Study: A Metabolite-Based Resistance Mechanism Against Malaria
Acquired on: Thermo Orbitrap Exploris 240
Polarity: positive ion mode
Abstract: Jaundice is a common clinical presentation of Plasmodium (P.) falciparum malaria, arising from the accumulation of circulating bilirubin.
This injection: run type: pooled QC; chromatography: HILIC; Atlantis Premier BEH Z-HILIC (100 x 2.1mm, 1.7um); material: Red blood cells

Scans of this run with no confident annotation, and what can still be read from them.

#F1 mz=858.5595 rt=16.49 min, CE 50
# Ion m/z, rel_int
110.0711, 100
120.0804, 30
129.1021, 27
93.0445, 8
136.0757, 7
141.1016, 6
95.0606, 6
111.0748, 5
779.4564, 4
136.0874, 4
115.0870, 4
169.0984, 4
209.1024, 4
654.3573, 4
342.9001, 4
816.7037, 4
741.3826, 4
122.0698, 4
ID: By mass alone: 141.1016 C7H13N2O+, 136.0757 C8H10NO+, 129.1021 C6H13N2O+, 120.0804 C8H10N+, 110.0711 C5H8N3+, 95.0606 C5H7N2+, 93.0445 C5H5N2+. Possible markers: 120.0804 (phenylalanine immonium), 110.0711 (histidine immonium). The spectrum may be mixed.

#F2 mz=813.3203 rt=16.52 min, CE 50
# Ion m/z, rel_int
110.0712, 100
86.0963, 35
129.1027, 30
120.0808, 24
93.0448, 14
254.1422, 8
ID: By mass alone: 120.0808 C8H10N+, 110.0712 C5H8N3+, 93.0448 C5H5N2+, 86.0963 C5H12N+. Possible markers: 120.0808 (phenylalanine immonium), 110.0712 (histidine immonium), 86.0963 (leucine or isoleucine immonium). The spectrum may be mixed.

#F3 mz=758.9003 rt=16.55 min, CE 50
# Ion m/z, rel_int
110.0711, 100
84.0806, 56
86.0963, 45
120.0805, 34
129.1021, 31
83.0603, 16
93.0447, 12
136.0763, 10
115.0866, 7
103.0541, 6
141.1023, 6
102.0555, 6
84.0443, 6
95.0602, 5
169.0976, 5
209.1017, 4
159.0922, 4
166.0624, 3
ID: By mass alone: 141.1023 C7H13N2O+, 129.1021 C6H13N2O+, 120.0805 C8H10N+, 115.0866 C5H11N2O+, 110.0711 C5H8N3+, 103.0541 C8H7+, 93.0447 C5H5N2+, 86.0963 C5H12N+, 84.0806 C5H10N+, 84.0443 C4H6NO+, 83.0603 C4H7N2+. Possible markers: 120.0805 (phenylalanine immonium), 110.0711 (histidine immonium), 86.0963 (leucine or isoleucine immonium). The spectrum may be mixed.

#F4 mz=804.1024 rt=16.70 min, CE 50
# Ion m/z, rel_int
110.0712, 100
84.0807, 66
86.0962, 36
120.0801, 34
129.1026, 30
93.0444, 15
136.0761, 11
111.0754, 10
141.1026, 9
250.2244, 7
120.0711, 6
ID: By mass alone: 110.0712 C5H8N3+, 93.0444 C5H5N2+, 86.0962 C5H12N+, 84.0807 C5H10N+. Possible markers: 110.0712 (histidine immonium), 86.0962 (leucine or isoleucine immonium), 84.0807 (lysine or pipecolate immonium).

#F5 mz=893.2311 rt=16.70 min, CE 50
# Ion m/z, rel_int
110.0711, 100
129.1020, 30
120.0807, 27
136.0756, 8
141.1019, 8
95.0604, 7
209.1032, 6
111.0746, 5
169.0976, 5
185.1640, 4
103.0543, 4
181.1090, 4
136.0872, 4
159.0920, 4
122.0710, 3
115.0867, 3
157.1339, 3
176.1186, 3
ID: By mass alone: 141.1019 C7H13N2O+, 136.0756 C8H10NO+, 129.1020 C6H13N2O+, 120.0807 C8H10N+, 110.0711 C5H8N3+, 95.0604 C5H7N2+. Possible markers: 120.0807 (phenylalanine immonium), 110.0711 (histidine immonium). The spectrum may be mixed.

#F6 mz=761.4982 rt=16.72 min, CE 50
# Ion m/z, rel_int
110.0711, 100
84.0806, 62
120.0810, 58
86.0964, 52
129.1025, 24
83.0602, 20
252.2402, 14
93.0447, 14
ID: By mass alone: 129.1025 C6H13N2O+, 120.0810 C8H10N+, 110.0711 C5H8N3+, 93.0447 C5H5N2+, 86.0964 C5H12N+, 84.0806 C5H10N+, 83.0602 C4H7N2+. Possible markers: 120.0810 (phenylalanine immonium), 110.0711 (histidine immonium), 86.0964 (leucine or isoleucine immonium).

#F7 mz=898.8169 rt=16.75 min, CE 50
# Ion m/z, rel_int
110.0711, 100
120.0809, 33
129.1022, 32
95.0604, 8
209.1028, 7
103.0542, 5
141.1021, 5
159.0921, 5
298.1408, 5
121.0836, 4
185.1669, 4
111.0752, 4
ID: By mass alone: 141.1021 C7H13N2O+, 129.1022 C6H13N2O+, 120.0809 C8H10N+, 110.0711 C5H8N3+, 103.0542 C8H7+, 95.0604 C5H7N2+. Possible markers: 120.0809 (phenylalanine immonium), 110.0711 (histidine immonium). The spectrum may be mixed.

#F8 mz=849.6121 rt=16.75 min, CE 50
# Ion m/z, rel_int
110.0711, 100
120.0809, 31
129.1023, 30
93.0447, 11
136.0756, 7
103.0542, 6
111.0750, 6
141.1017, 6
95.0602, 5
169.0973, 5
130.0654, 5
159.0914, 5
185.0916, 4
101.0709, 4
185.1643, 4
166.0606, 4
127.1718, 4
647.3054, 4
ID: By mass alone: 141.1017 C7H13N2O+, 136.0756 C8H10NO+, 129.1023 C6H13N2O+, 120.0809 C8H10N+, 110.0711 C5H8N3+, 103.0542 C8H7+, 95.0602 C5H7N2+, 93.0447 C5H5N2+. Possible markers: 120.0809 (phenylalanine immonium), 110.0711 (histidine immonium).

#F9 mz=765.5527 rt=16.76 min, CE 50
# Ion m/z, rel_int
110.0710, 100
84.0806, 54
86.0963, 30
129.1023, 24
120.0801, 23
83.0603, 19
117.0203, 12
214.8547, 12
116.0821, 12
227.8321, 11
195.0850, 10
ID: By mass alone: 129.1023 C6H13N2O+, 116.0821 C4H10N3O+, 110.0710 C5H8N3+, 86.0963 C5H12N+, 84.0806 C5H10N+, 83.0603 C4H7N2+. Possible markers: 110.0710 (histidine immonium), 86.0963 (leucine or isoleucine immonium), 84.0806 (lysine or pipecolate immonium). The spectrum may be mixed.

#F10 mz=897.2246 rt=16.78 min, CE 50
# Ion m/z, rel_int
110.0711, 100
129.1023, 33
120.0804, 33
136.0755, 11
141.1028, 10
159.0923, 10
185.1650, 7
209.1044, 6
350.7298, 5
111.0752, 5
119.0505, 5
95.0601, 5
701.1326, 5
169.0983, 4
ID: By mass alone: 136.0755 C8H10NO+, 129.1023 C6H13N2O+, 120.0804 C8H10N+, 110.0711 C5H8N3+. Possible markers: 120.0804 (phenylalanine immonium), 110.0711 (histidine immonium). The spectrum may be mixed.

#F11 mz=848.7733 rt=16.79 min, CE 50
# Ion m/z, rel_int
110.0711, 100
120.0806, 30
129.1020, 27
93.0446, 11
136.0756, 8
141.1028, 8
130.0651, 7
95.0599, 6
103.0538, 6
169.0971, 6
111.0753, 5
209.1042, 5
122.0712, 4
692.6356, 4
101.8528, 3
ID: By mass alone: 169.0971 C8H13N2O2+, 136.0756 C8H10NO+, 130.0651 C9H8N+, 129.1020 C6H13N2O+, 120.0806 C8H10N+, 110.0711 C5H8N3+, 103.0538 C8H7+, 95.0599 C5H7N2+, 93.0446 C5H5N2+. Possible markers: 120.0806 (phenylalanine immonium), 110.0711 (histidine immonium). The spectrum may be mixed.

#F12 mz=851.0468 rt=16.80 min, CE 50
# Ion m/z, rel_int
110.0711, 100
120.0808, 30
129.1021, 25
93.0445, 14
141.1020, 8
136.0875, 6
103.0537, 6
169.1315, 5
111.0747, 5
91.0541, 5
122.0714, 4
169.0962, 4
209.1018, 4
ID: By mass alone: 141.1020 C7H13N2O+, 129.1021 C6H13N2O+, 120.0808 C8H10N+, 110.0711 C5H8N3+, 103.0537 C8H7+, 93.0445 C5H5N2+. Possible markers: 120.0808 (phenylalanine immonium), 110.0711 (histidine immonium). The spectrum may be mixed.

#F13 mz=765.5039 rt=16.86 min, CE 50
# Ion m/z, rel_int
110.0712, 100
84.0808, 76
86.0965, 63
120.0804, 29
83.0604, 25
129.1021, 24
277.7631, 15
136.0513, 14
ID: By mass alone: 129.1021 C6H13N2O+, 120.0804 C8H10N+, 110.0712 C5H8N3+, 86.0965 C5H12N+, 84.0808 C5H10N+, 83.0604 C4H7N2+. Possible markers: 120.0804 (phenylalanine immonium), 110.0712 (histidine immonium), 86.0965 (leucine or isoleucine immonium).

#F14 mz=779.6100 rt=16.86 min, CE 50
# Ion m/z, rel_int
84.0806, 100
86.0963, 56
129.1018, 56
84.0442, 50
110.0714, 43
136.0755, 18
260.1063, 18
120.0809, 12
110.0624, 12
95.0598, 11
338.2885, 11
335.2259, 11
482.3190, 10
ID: By mass alone: 136.0755 C8H10NO+, 129.1018 C6H13N2O+, 120.0809 C8H10N+, 110.0714 C5H8N3+, 95.0598 C5H7N2+, 86.0963 C5H12N+, 84.0806 C5H10N+, 84.0442 C4H6NO+. Possible markers: 136.0755 (tyrosine immonium), 110.0714 (histidine immonium), 86.0963 (leucine or isoleucine immonium). The spectrum may be mixed.

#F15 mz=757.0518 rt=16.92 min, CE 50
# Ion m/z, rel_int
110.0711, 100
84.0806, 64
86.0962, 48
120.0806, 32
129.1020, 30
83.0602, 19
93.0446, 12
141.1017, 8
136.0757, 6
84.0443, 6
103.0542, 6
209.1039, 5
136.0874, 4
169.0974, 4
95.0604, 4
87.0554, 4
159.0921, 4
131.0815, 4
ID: By mass alone: 141.1017 C7H13N2O+, 136.0757 C8H10NO+, 129.1020 C6H13N2O+, 120.0806 C8H10N+, 110.0711 C5H8N3+, 103.0542 C8H7+, 93.0446 C5H5N2+, 86.0962 C5H12N+, 84.0806 C5H10N+, 84.0443 C4H6NO+, 83.0602 C4H7N2+. Possible markers: 120.0806 (phenylalanine immonium), 110.0711 (histidine immonium), 86.0962 (leucine or isoleucine immonium). The spectrum may be mixed.

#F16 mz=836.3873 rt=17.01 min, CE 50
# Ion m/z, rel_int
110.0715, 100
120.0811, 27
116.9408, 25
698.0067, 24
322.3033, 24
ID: By mass alone: 120.0811 C8H10N+, 110.0715 C5H8N3+. Possible markers: 120.0811 (phenylalanine immonium), 110.0715 (histidine immonium). The spectrum may be mixed.

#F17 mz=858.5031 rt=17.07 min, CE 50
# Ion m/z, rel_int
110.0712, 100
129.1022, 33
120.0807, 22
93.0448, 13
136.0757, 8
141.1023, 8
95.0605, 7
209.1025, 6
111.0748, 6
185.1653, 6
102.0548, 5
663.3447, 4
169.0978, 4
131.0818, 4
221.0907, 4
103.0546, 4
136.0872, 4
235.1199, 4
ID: By mass alone: 141.1023 C7H13N2O+, 136.0757 C8H10NO+, 129.1022 C6H13N2O+, 120.0807 C8H10N+, 110.0712 C5H8N3+, 95.0605 C5H7N2+, 93.0448 C5H5N2+. Possible markers: 120.0807 (phenylalanine immonium), 110.0712 (histidine immonium). The spectrum may be mixed.

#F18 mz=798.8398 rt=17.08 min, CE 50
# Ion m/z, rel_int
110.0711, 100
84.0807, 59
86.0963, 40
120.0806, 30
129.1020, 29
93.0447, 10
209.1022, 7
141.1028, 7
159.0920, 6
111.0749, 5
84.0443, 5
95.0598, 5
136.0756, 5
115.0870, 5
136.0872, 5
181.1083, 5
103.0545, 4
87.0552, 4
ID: By mass alone: 136.0756 C8H10NO+, 129.1020 C6H13N2O+, 120.0806 C8H10N+, 110.0711 C5H8N3+, 95.0598 C5H7N2+, 93.0447 C5H5N2+, 86.0963 C5H12N+, 84.0807 C5H10N+, 84.0443 C4H6NO+. Possible markers: 120.0806 (phenylalanine immonium), 110.0711 (histidine immonium), 86.0963 (leucine or isoleucine immonium). The spectrum may be mixed.

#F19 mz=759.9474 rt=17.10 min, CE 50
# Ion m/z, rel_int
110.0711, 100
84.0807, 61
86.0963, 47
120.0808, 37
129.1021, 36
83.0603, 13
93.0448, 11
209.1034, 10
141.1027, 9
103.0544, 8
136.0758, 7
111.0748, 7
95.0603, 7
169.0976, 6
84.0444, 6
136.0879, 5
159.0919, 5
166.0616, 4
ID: By mass alone: 136.0758 C8H10NO+, 129.1021 C6H13N2O+, 120.0808 C8H10N+, 110.0711 C5H8N3+, 103.0544 C8H7+, 95.0603 C5H7N2+, 93.0448 C5H5N2+, 86.0963 C5H12N+, 84.0807 C5H10N+, 84.0444 C4H6NO+, 83.0603 C4H7N2+. Possible markers: 120.0808 (phenylalanine immonium), 110.0711 (histidine immonium), 86.0963 (leucine or isoleucine immonium). The spectrum may be mixed.

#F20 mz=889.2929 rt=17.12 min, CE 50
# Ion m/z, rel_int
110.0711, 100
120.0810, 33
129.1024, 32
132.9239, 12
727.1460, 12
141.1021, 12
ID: By mass alone: 141.1021 C7H13N2O+, 129.1024 C6H13N2O+, 120.0810 C8H10N+, 110.0711 C5H8N3+. Possible markers: 120.0810 (phenylalanine immonium), 110.0711 (histidine immonium). The spectrum may be mixed.

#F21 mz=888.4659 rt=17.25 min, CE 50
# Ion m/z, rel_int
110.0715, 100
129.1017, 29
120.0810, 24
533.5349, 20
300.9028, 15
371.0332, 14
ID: By mass alone: 129.1017 C6H13N2O+, 120.0810 C8H10N+, 110.0715 C5H8N3+. Possible markers: 120.0810 (phenylalanine immonium), 110.0715 (histidine immonium).

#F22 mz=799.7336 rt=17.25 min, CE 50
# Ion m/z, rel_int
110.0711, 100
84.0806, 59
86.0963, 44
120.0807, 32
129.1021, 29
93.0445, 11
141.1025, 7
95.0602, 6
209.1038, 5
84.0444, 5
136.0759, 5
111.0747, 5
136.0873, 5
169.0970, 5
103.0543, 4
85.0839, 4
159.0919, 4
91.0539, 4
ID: By mass alone: 141.1025 C7H13N2O+, 136.0759 C8H10NO+, 129.1021 C6H13N2O+, 120.0807 C8H10N+, 110.0711 C5H8N3+, 95.0602 C5H7N2+, 93.0445 C5H5N2+, 86.0963 C5H12N+, 84.0806 C5H10N+, 84.0444 C4H6NO+. Possible markers: 120.0807 (phenylalanine immonium), 110.0711 (histidine immonium), 86.0963 (leucine or isoleucine immonium). The spectrum may be mixed.

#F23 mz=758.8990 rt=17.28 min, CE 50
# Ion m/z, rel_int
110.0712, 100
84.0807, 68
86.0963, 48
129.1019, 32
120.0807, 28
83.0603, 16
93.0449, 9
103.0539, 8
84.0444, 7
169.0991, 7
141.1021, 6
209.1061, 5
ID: By mass alone: 141.1021 C7H13N2O+, 129.1019 C6H13N2O+, 120.0807 C8H10N+, 110.0712 C5H8N3+, 103.0539 C8H7+, 93.0449 C5H5N2+, 86.0963 C5H12N+, 84.0807 C5H10N+, 84.0444 C4H6NO+, 83.0603 C4H7N2+. Possible markers: 120.0807 (phenylalanine immonium), 110.0712 (histidine immonium), 86.0963 (leucine or isoleucine immonium).

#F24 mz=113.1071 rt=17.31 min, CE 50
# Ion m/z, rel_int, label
113.1071, 100, precursor
70.0650, 22, C4H8N+ (C2H5N lost)
96.0806, 22, C6H10N+ (NH3 lost)
74.0349, 4, 
ID: Ion C6H13N2+, likely [M+H]+ of C6H12N2; structure open.

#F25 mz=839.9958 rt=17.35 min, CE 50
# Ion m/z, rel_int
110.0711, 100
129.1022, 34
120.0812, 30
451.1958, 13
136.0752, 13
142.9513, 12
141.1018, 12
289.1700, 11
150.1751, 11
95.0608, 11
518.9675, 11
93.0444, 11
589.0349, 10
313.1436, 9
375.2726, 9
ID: By mass alone: 141.1018 C7H13N2O+, 136.0752 C8H10NO+, 129.1022 C6H13N2O+, 110.0711 C5H8N3+, 93.0444 C5H5N2+. Possible markers: 110.0711 (histidine immonium). The spectrum may be mixed.
